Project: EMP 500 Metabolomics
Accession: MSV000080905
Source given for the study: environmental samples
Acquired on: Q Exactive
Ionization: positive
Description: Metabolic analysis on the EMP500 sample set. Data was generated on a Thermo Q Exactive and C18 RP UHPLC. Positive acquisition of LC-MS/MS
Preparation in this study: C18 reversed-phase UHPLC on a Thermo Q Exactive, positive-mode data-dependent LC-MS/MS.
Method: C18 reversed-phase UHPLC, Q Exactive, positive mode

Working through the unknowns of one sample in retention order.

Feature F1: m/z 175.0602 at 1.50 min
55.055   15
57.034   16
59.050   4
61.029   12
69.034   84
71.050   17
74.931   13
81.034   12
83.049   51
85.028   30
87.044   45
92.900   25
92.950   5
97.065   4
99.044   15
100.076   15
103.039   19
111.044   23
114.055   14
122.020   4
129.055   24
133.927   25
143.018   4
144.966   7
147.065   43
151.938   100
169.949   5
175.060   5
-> C7H11O5+; most likely C7H10O5 as [M+H]+. No structure assigned. Confidence 0.72.
Annotated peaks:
175.060 C7H11O5+ (precursor)
147.065 C6H11O4+
129.055 C6H9O3+
111.044 C6H7O2+
103.039 C4H7O3+
99.044 C5H7O2+
87.044 C4H7O2+
85.028 C4H5O2+
83.049 C5H7O+
81.034 C5H5O+
71.050 C4H7O+
69.034 C4H5O+
61.029 C2H5O2+
59.050 C3H7O+
57.034 C3H5O+
55.055 C4H7+
Possible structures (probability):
0.41 O=COC1COC2C(O)COC12 as [M+H]+
0.06 [2-(3,4-dihydroxyoxolan-2-yl)-2-hydroxyethyl] formate, O=COCC(O)C1OCC(O)C1O as [M+H-H2O]+
0.06 3,5,10,11-tetraoxatricyclo[6.2.1.02,6]undecan-7-ol, OC1C2COC(O2)C2OCOC12 as [M+H]+
0.47 other

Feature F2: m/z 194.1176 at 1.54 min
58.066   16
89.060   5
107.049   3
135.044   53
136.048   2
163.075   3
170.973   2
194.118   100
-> C11H16NO2+; most likely C11H16NO2 as [M]+. No structure assigned. Confidence 0.87.
Annotated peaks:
194.118 C11H16NO2+ (precursor)
163.075 C10H11O2+
135.044 C8H7O2+
107.049 C7H7O+
58.066 C3H8N+
Possible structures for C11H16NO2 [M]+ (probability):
0.57 (4-carboxyphenyl)methyl-trimethylazanium, C[N+](C)(C)Cc1ccc(C(=O)O)cc1
0.06 (3-carboxyphenyl)methyl-trimethylazanium, C[N+](C)(C)Cc1cccc(C(=O)O)c1
0.37 other

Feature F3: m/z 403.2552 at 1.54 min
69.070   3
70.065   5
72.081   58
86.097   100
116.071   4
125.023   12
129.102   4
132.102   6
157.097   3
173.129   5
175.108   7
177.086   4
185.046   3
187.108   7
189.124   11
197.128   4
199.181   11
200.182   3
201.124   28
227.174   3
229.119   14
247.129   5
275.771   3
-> Best ion formula, uncertain: C18H35N4O6+. Confidence 0.57.
Annotated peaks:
247.129 C10H19N2O5+
229.119 C10H17N2O4+
201.124 C9H17N2O3+
199.181 C11H23N2O+
197.128 C10H17N2O2+
189.124 C8H17N2O3+
187.108 C8H15N2O3+
175.108 C7H15N2O3+
173.129 C8H17N2O2+
132.102 C6H14NO2+
125.023 C6H5O3+
86.097 C5H12N+
72.081 C4H10N+
70.065 C4H8N+
Possible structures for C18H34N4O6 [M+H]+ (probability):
0.14 5-HT-moduline, CC(C)CC(N)C(=O)NC(CO)C(=O)NC(C)C(=O)NC(CC(C)C)C(=O)O
0.86 other

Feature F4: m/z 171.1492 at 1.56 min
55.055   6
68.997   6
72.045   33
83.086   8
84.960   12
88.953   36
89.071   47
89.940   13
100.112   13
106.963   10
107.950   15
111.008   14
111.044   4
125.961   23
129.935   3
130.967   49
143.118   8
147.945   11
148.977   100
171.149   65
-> Best ion formula, uncertain: C9H19N2O+. Much of the strong signal is not assigned to this ion.

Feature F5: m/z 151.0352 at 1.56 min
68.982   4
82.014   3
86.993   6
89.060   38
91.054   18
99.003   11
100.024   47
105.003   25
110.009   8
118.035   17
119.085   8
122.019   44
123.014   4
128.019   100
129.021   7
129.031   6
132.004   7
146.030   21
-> Reads as magnesium adduct ion (MgC5H7N2O2+). Confidence 0.79.

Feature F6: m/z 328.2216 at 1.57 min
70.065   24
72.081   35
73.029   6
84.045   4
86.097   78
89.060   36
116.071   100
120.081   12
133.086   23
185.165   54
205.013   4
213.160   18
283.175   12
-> [M+H]+ of C16H29N3O4; a weak lead is Leu-Val-Pro, CC(C)CC(N)C(=O)NC(C(=O)N1CCCC1C(=O)O)C(C)C or something close to it. Class: Carboxylic acids and derivatives. Confidence 0.52.
Annotated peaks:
213.160 C11H21N2O2+
185.165 C10H21N2O+
120.081 C8H10N+
116.071 C5H10NO2+
86.097 C5H12N+
73.029 C3H5O2+
72.081 C4H10N+
70.065 C4H8N+
Possible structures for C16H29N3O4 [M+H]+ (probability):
0.10 Ile-Val-Pro, CCC(C)C(N)C(=O)NC(C(=O)N1CCCC1C(=O)O)C(C)C
0.08 Val-Ile-Pro, CCC(C)C(NC(=O)C(N)C(C)C)C(=O)N1CCCC1C(=O)O
0.06 Leu-Val-Pro, CC(C)CC(N)C(=O)NC(C(=O)N1CCCC1C(=O)O)C(C)C
0.04 Val-Leu-Pro, CC(C)CC(NC(=O)C(N)C(C)C)C(=O)N1CCCC1C(=O)O
0.72 other

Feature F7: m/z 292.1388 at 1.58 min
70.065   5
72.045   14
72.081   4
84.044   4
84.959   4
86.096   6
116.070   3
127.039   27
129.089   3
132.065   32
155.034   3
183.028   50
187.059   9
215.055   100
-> Ion formula C12H22NO7+; adduct and structure open. This scan alone may not settle the call. Confidence 0.93.
Annotated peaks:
215.055 C9H11O6+
187.059 C8H11O5+
127.039 C6H7O3+

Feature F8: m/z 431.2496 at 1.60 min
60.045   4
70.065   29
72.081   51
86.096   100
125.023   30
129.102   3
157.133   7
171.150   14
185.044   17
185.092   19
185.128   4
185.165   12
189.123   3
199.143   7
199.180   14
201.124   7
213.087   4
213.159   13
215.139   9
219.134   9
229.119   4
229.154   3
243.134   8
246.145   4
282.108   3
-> Best ion formula, uncertain: C19H35N4O7+. This scan alone may not settle the call. Confidence 0.78.
Annotated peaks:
243.134 C11H19N2O4+
229.119 C10H17N2O4+
219.134 C9H19N2O4+
215.139 C10H19N2O3+
213.159 C11H21N2O2+
213.087 C9H13N2O4+
201.124 C9H17N2O3+
199.180 C11H23N2O+
199.143 C10H19N2O2+
185.165 C10H21N2O+
185.092 C8H13N2O3+
185.044 C8H9O5+
171.150 C9H19N2O+
157.133 C8H17N2O+
125.023 C6H5O3+
86.096 C5H12N+
72.081 C4H10N+
70.065 C4H8N+
60.045 C2H6NO+

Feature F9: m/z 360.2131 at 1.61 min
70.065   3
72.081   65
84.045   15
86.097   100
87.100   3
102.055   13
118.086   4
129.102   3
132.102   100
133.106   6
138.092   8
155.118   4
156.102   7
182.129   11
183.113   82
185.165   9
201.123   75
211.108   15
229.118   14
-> [M+H]+ of C16H29N3O6; a weak lead is Glu-Val-Leu, CC(C)CC(NC(=O)C(NC(=O)C(N)CCC(=O)O)C(C)C)C(=O)O or something close to it. Confidence 0.52.
Annotated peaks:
229.118 C10H17N2O4+
211.108 C10H15N2O3+
201.123 C9H17N2O3+
185.165 C10H21N2O+
183.113 C9H15N2O2+
182.129 C9H16N3O+
156.102 C8H14NO2+
138.092 C8H12NO+
132.102 C6H14NO2+
102.055 C4H8NO2+
86.097 C5H12N+
84.045 C4H6NO+
72.081 C4H10N+
Possible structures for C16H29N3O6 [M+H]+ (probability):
0.36 Glu-Val-Leu, CC(C)CC(NC(=O)C(NC(=O)C(N)CCC(=O)O)C(C)C)C(=O)O
0.05 Glu-Val-Ile, CCC(C)C(NC(=O)C(NC(=O)C(N)CCC(=O)O)C(C)C)C(=O)O
0.59 other

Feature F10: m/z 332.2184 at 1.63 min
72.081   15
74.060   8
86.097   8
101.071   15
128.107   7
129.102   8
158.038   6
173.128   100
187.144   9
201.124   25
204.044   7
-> C15H30N3O5+; most likely C15H29N3O5 as [M+H]+. No structure assigned. Confidence 0.96.
Annotated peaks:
201.124 C9H17N2O3+
187.144 C9H19N2O2+
173.128 C8H17N2O2+
129.102 C6H13N2O+
128.107 C7H14NO+
101.071 C4H9N2O+
86.097 C5H12N+
74.060 C3H8NO+
72.081 C4H10N+
Possible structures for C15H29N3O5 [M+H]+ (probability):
0.20 Thr-Val-Leu, CC(C)CC(NC(=O)C(NC(=O)C(N)C(C)O)C(C)C)C(=O)O
0.14 Thr-Val-Ile, CCC(C)C(NC(=O)C(NC(=O)C(N)C(C)O)C(C)C)C(=O)O
0.66 other

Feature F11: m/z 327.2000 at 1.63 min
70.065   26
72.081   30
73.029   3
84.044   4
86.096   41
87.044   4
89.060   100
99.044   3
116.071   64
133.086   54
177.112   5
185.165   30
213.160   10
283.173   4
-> Small ions: 116.071 C5H10NO2+, 89.060 C4H9O2+, 86.096 C5H12N+, 72.081 C4H10N+, 70.065 C4H8N+. Often a marker: 89.060 (polyethylene glycol unit), 86.096 (leucine or isoleucine immonium), 70.065 (proline immonium); isomers are possible.

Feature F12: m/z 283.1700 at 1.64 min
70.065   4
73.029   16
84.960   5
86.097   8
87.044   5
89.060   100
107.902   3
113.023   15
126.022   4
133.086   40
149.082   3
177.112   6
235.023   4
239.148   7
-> Small ions: 89.060 C4H9O2+, 86.097 C5H12N+, 73.029 C3H5O2+. Often a marker: 89.060 (polyethylene glycol unit); isomers are possible.

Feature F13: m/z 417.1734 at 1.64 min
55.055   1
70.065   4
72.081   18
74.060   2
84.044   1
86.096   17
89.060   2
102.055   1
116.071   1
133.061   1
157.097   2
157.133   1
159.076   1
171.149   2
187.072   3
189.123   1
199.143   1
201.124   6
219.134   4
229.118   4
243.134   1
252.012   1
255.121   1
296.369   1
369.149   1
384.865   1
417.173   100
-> Small ions: 171.149 C9H19N2O+, 159.076 C6H11N2O3+, 116.071 C5H10NO2+, 102.055 C4H8NO2+, 89.060 C4H9O2+, 86.096 C5H12N+, 84.044 C4H6NO+, 74.060 C3H8NO+, 72.081 C4H10N+, 70.065 C4H8N+. Often a marker: 86.096 (leucine or isoleucine immonium), 70.065 (proline immonium); isomers are possible.

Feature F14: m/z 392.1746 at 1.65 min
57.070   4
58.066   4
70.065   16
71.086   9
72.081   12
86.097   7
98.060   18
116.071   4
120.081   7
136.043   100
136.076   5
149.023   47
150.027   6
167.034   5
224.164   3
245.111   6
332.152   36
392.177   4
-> Small ions: 120.081 C8H10N+, 98.060 C5H8NO+, 86.097 C5H12N+, 72.081 C4H10N+, 71.086 C5H11+, 70.065 C4H8N+. Often a marker: 70.065 (proline immonium); isomers are possible.

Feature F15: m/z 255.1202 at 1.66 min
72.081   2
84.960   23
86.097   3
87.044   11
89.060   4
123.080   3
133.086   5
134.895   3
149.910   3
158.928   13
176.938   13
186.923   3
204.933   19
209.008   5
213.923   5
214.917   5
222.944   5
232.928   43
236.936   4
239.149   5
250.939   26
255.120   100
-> Reads as inorganic or metal-containing ion. Confidence 0.80.

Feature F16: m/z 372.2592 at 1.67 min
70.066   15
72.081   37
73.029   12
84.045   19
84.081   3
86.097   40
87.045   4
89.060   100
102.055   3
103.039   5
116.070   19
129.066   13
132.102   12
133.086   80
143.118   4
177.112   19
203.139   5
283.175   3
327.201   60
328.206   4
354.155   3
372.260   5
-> Best ion formula, uncertain: C16H38NO8+. This scan alone may not settle the call. Confidence 0.78.
Annotated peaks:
372.260 C16H38NO8+ (precursor)
327.201 C14H31O8+
177.112 C8H17O4+
133.086 C6H13O3+
132.102 C6H14NO2+
116.070 C5H10NO2+
103.039 C4H7O3+
89.060 C4H9O2+
86.097 C5H12N+
84.045 C4H6NO+
73.029 C3H5O2+
72.081 C4H10N+
70.066 C4H8N+

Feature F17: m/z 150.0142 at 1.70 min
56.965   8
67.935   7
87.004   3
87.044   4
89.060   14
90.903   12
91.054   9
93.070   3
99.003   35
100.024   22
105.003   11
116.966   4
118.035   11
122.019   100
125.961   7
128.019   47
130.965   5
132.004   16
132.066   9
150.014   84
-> Mass differences fit H2O to 132.004, CO to 122.019.

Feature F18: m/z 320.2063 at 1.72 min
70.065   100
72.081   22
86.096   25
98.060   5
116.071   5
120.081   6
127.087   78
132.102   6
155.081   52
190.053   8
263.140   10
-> Best ion formula, uncertain: C15H30NO6+. Another ion of the same compound would help confirm this. Confidence 0.80.
Annotated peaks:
132.102 C6H14NO2+
120.081 C8H10N+
116.071 C5H10NO2+
98.060 C5H8NO+
86.096 C5H12N+
72.081 C4H10N+
70.065 C4H8N+

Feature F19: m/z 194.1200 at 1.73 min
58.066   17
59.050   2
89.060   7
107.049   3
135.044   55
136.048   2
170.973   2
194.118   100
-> C11H16NO2+; most likely C11H15NO2 as [M+H]+. No structure assigned. Confidence 0.84.
Annotated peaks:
194.118 C11H16NO2+ (precursor)
135.044 C8H7O2+
107.049 C7H7O+
59.050 C3H7O+
58.066 C3H8N+
Possible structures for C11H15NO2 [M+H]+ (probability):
0.20 Butyl 4-aminobenzoate, CCCCOC(=O)c1ccc(N)cc1
0.04 pentyl pyridine-4-carboxylate, CCCCCOC(=O)c1ccncc1
0.76 other
